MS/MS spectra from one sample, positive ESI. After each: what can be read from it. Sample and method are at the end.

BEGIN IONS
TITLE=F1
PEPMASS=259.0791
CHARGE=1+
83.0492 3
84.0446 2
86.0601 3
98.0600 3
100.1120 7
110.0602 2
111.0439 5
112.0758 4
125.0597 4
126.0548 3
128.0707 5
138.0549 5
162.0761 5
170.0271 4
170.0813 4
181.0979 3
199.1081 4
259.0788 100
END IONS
Tentative composition C9H16NaO7+. Another ion of the same compound would help confirm this. Eluted at 1.7 min.

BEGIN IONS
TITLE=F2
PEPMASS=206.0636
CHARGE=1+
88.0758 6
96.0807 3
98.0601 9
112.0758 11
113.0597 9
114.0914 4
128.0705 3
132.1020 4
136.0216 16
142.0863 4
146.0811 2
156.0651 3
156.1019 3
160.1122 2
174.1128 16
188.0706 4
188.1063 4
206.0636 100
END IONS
By mass alone: 156.0651 C7H10NO3+. Eluted at 1.7 min.

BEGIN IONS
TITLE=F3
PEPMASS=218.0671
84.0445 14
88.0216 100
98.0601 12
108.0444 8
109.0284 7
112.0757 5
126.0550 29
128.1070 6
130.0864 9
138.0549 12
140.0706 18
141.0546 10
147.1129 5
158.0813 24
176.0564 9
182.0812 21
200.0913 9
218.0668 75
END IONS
By mass alone: 158.0813 C7H12NO3+, 141.0546 C7H9O3+, 140.0706 C7H10NO2+, 138.0549 C7H8NO2+, 130.0864 C6H12NO2+, 126.0550 C6H8NO2+, 112.0757 C6H10NO+, 109.0284 C6H5O2+, 108.0444 C6H6NO+, 98.0601 C5H8NO+, 84.0445 C4H6NO+. Eluted at 1.7 min.

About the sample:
Source given for the study: environmental samples
MS platform: Q Exactive
Preparation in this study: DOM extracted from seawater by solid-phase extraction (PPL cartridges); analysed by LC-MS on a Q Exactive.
Method: Q Exactive LC-MS
Setting: coral reef
Material: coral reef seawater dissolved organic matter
Extract: solid-phase extraction (PPL)
Data set: DOM - Curacao Coral Reef
MassIVE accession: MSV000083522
